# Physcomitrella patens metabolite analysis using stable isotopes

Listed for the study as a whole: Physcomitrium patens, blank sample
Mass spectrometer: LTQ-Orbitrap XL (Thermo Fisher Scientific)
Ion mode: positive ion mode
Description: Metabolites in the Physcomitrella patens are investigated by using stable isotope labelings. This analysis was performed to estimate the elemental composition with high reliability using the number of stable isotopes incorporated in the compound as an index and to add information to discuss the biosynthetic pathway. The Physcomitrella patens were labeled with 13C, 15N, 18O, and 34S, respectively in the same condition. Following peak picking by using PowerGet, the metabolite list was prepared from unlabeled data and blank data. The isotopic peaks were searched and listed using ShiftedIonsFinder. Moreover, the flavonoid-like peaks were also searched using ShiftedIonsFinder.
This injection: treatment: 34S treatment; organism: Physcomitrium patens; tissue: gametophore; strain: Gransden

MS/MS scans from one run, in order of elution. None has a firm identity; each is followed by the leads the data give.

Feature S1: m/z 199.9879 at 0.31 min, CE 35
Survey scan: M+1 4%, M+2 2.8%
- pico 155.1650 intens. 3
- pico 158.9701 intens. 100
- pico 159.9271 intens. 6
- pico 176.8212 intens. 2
Reads as inorganic or metal-containing ion. Estimated probability 0.65.

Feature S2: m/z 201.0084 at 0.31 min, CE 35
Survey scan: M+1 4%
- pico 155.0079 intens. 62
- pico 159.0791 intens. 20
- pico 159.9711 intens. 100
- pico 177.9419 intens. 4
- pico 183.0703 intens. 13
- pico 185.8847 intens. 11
Reads as inorganic or metal-containing ion. This scan alone may not settle the call. Estimated probability 0.78.

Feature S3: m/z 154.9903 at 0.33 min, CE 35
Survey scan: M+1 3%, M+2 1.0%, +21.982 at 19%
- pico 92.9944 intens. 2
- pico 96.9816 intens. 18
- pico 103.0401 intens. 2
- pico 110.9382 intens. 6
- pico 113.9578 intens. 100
Reads as inorganic or metal-containing ion. Estimated probability 0.65.

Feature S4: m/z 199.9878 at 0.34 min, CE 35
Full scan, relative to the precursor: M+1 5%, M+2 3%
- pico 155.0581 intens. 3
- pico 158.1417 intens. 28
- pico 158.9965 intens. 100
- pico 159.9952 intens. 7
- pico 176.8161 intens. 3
Reads as inorganic or metal-containing ion. This scan alone may not settle the call. Estimated probability 0.78.

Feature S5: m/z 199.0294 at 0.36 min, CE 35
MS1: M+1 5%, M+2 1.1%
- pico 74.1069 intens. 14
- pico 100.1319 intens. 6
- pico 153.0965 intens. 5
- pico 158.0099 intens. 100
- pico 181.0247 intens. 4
Reads as inorganic or metal-containing ion. This scan alone may not settle the call. Estimated probability 0.78.

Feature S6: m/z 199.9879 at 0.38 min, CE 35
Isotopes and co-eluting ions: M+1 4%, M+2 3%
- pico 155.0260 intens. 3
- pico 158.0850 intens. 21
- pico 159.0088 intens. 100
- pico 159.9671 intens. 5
Reads as inorganic or metal-containing ion. This scan alone may not settle the call. Estimated probability 0.78.

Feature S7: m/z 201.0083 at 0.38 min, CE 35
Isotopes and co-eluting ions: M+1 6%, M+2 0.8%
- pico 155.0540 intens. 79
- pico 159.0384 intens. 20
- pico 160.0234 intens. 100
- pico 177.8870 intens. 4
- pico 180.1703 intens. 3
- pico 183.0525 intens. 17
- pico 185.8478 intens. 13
Reads as inorganic or metal-containing ion. This scan alone may not settle the call. Estimated probability 0.78.

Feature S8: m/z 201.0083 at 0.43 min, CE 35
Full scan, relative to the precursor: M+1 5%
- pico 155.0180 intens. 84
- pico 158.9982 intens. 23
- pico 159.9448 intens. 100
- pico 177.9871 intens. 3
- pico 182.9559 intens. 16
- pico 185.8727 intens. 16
Reads as inorganic or metal-containing ion. This scan alone may not settle the call. Estimated probability 0.78.

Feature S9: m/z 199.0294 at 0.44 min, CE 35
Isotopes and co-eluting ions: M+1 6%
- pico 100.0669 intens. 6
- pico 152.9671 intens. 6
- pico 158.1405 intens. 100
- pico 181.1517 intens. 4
Reads as inorganic or metal-containing ion. This scan alone may not settle the call. Estimated probability 0.78.

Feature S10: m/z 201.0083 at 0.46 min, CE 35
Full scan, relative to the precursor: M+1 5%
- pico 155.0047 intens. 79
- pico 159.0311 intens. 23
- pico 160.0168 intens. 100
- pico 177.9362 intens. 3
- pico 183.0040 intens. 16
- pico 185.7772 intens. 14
Reads as inorganic or metal-containing ion. This scan alone may not settle the call. Estimated probability 0.78.

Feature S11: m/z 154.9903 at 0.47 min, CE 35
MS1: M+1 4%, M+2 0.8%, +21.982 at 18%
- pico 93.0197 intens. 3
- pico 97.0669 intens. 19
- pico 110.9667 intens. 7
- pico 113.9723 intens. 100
Reads as inorganic or metal-containing ion. This scan alone may not settle the call. Estimated probability 0.78.

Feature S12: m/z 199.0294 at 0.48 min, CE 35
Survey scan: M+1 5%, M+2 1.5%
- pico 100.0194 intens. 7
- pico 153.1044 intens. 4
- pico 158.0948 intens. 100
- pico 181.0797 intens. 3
Reads as inorganic or metal-containing ion. This scan alone may not settle the call. Estimated probability 0.78.

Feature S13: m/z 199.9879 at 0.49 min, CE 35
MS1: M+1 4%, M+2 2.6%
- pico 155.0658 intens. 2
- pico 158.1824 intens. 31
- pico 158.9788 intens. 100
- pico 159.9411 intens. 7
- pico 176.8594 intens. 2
Reads as inorganic or metal-containing ion. Estimated probability 0.65.

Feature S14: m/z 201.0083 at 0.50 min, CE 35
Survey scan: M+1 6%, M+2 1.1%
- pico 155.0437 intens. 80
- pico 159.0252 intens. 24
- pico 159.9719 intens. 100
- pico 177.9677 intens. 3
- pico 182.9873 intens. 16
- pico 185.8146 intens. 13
Reads as inorganic or metal-containing ion. This scan alone may not settle the call. Estimated probability 0.78.

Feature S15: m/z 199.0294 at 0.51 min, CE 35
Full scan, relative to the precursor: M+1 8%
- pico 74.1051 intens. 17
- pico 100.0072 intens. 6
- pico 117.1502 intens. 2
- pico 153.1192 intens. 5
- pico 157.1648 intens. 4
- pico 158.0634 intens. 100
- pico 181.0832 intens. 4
Reads as inorganic or metal-containing ion. This scan alone may not settle the call. Estimated probability 0.78.
